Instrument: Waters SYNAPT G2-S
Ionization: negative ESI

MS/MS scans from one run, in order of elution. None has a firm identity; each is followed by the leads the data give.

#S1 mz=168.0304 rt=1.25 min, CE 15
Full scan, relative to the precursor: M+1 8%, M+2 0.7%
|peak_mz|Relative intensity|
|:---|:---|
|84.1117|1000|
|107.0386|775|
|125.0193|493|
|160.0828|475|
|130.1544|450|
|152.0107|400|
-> Ion formula probably C7H6NO4-. Some main peaks are unassigned, so the spectrum may be mixed.

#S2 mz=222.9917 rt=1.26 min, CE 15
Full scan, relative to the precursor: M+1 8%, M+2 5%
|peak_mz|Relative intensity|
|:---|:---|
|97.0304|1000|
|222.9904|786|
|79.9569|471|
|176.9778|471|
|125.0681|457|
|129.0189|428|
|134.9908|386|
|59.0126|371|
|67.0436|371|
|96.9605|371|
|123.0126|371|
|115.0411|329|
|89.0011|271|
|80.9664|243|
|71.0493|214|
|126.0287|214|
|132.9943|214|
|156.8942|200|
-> Ion formula probably C6H7O7S-. Another ion of the same compound would help confirm this.
Annotated peaks: 222.9904: precursor; 129.0189: C5H5O4- (CH2O3S lost); 123.0126: C3H7O3S- (C3O4 lost); 115.0411: C5H7O3-; 97.0304: C5H5O2-; 96.9605: HO4S-; 80.9664: HO3S-; 71.0493: C4H7O-; 59.0126: C2H3O2-

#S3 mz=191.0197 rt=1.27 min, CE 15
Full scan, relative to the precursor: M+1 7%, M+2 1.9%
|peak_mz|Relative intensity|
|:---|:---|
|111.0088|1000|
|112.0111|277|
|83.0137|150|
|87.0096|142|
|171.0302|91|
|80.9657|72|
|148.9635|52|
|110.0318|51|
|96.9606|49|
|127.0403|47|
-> Tentatively Citric acid, O=C(O)CC(O)(CC(=O)O)C(=O)O or a related isomer (C6H8O7, [M-H]-).
Candidates for C6H8O7 [M-H]-, with the chance of each: Citric acid, O=C(O)CC(O)(CC(=O)O)C(=O)O 47%; Glucaro-1,4-lactone, O=C1OC(C(O)C(=O)O)C(O)C1O 8%; 2-(dioxiran-3-ylmethyl)-2-hydroxybutanedioic acid, O=C(O)CC(O)(CC1OO1)C(=O)O 6%; other 39%
Annotated peaks: 111.0088: C5H3O3- (CH4O4 lost); 87.0096: C3H3O3-; 83.0137: C4H3O2-

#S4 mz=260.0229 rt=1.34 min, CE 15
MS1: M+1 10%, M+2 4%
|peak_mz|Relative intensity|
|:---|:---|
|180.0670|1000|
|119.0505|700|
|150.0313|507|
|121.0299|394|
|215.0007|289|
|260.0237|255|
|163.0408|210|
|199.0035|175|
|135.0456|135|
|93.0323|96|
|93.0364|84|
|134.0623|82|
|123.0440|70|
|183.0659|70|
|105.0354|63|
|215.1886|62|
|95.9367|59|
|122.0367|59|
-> Likely tyrosine O-sulfate, NC(Cc1ccc(OS(=O)(=O)O)cc1)C(=O)O (C9H11NO6S, [M-H]-). Likely class: Carboxylic acids and derivatives.
Candidates for C9H11NO6S [M-H]-, with the chance of each: tyrosine O-sulfate, NC(Cc1ccc(OS(=O)(=O)O)cc1)C(=O)O 72%; other 28%
Annotated peaks: 260.0237: precursor; 215.0007: C8H7O5S- (CH3NO lost); 180.0670: C9H10NO3- (SO3 lost); 163.0408: C9H7O3- (H3NO3S lost); 135.0456: C8H7O2-; 134.0623: C8H8NO-; 123.0440: C7H7O2-; 121.0299: C7H5O2-; 119.0505: C8H7O-; 105.0354: C7H5O-

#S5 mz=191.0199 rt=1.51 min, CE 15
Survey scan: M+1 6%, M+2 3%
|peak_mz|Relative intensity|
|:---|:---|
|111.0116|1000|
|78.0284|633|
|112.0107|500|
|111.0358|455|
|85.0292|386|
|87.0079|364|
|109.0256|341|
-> [M-H]- of C6H8O7; best candidate, uncertain: Citric acid, O=C(O)CC(O)(CC(=O)O)C(=O)O. Some main peaks are unassigned, so the spectrum may be mixed.

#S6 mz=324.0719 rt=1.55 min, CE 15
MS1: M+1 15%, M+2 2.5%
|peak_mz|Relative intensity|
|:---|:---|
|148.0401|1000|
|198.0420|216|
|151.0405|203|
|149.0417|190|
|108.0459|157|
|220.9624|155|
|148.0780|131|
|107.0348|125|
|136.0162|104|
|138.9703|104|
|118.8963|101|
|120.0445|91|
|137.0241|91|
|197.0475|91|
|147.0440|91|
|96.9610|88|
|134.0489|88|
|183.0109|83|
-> Ion formula probably C14H14NO8-.
Annotated peaks: 198.0420: C8H8NO5-; 151.0405: C8H7O3-; 148.0780: C9H10NO-; 148.0401: C8H6NO2-; 147.0440: C9H7O2-; 137.0241: C7H5O3-; 120.0445: C7H6NO-; 108.0459: C6H6NO-; 107.0348: C3H7O4-

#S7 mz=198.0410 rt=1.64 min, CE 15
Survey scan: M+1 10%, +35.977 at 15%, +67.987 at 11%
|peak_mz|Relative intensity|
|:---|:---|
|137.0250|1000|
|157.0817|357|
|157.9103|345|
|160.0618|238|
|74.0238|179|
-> Ion formula probably C8H8NO5-.
Candidates for C8H9NO5 [M-H]-, with the chance of each: 2-aminooxy-2-(3,4-dihydroxyphenyl)acetic acid, NOC(C(=O)O)c1ccc(O)c(O)c1 4%; 2-(2,3-dihydroxyphenyl)-N,2-dihydroxyacetamide, O=C(NO)C(O)c1cccc(O)c1O 4%; 5-(2-nitroethyl)benzene-1,2,4-triol, O=[N+]([O-])CCc1cc(O)c(O)cc1O 3%; other 89%
Annotated peaks: 137.0250: C7H5O3- (CH3NO2 lost); 74.0238: C2H4NO2-

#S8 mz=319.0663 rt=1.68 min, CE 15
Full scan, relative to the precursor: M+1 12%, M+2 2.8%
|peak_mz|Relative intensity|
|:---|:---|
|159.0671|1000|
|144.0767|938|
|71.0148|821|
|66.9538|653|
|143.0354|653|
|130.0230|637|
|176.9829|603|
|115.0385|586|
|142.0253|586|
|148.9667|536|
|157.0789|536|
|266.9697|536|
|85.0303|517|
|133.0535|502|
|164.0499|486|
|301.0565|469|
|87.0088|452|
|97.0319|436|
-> Ion formula probably C12H15O10-. A better scan would help confirm this. Some main peaks are unassigned, so the spectrum may be mixed.
